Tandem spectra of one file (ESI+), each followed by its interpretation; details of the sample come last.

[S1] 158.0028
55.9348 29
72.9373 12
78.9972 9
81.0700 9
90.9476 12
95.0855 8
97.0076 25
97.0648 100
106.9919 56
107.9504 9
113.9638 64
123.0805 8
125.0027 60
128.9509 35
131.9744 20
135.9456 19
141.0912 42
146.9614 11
Likely iron adduct ion: FeC5H10O2+. Retention time: 1.2 min.

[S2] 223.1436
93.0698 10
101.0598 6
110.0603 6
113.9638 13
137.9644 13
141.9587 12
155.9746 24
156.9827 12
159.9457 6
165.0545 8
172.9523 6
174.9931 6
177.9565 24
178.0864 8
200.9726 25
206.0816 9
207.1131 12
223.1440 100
Tentative composition C12H19N2O2+. The call may need more than this one scan. Retention time: 1.2 min.

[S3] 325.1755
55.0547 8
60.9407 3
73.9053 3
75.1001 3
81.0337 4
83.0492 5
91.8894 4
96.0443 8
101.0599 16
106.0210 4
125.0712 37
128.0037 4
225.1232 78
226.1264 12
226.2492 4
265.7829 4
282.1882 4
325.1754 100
Low-mass fragments fit 125.0712 C6H9N2O+, 101.0599 C5H9O2+, 96.0443 C5H6NO+, 83.0492 C5H7O+, 81.0337 C5H5O+, 55.0547 C4H7+. Candidate ion formulas, none certain: C16H25N2O5+, score 0.42. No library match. Retention time: 1.2 min.

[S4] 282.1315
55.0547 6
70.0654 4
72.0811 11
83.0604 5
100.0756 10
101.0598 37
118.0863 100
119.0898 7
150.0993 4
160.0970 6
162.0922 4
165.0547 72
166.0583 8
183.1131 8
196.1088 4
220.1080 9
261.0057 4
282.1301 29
Low-mass fragments fit 160.0970 C7H14NO3+, 118.0863 C5H12NO2+, 101.0598 C5H9O2+, 100.0756 C5H10NO+, 72.0811 C4H10N+, 55.0547 C4H7+. No formula scored well. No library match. Retention time: 1.2 min.

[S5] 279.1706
72.0810 5 C4H10N+
80.0497 5 C5H6N+
81.0336 3 C5H5O+
91.8876 3
97.9704 3
120.0804 3 C8H10N+
121.0888 5 C8H11N+•
148.0758 2 C9H10NO+
149.0233 7 C8H5O3+
165.1021 3 C9H13N2O+
166.0863 21 C9H12NO2+
193.8762 3
195.1132 2 C10H15N2O2+
209.2455 2
219.0571 3
233.1644 14 C14H21N2O+
234.1679 4
279.1701 100 C15H23N2O3+ (precursor)
Likely formula C15H22N2O3 ([M+H]+, ion C15H23N2O3+). Class: Carboxylic acids and derivatives. Retention time: 1.2 min.

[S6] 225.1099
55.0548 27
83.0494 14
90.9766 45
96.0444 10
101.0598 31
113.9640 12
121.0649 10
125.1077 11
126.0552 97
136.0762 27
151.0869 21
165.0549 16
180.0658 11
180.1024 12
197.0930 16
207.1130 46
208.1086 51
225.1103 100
Tentative composition C10H18NaO4+. This scan alone may not settle the call. Retention time: 1.2 min.

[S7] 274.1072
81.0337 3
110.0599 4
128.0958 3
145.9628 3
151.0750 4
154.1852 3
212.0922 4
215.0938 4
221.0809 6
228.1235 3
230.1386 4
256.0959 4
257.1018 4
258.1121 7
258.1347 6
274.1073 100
Tentative composition C15H16NO4+. Retention time: 1.3 min.

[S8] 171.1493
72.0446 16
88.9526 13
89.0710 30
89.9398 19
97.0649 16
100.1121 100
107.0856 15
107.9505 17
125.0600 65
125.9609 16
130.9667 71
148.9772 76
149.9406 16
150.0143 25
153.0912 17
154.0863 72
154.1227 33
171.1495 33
Tentative composition C9H19N2O+. Much of the strong signal is not assigned to this ion. Retention time: 1.3 min.

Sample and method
Sample origin: Homo sapiens
MS platform: Q Exactive
Preparation in this study: Stool extracts, untargeted LC-MS/MS on a Q Exactive, positive mode, 2 µL injection; samples run in two plates with blanks and QC mixes.
Study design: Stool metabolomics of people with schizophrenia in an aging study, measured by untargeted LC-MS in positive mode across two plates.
Clinical group: schizophrenia
Method: positive mode, Q Exactive
Material: stool
Project: Schizophrenia and aging study
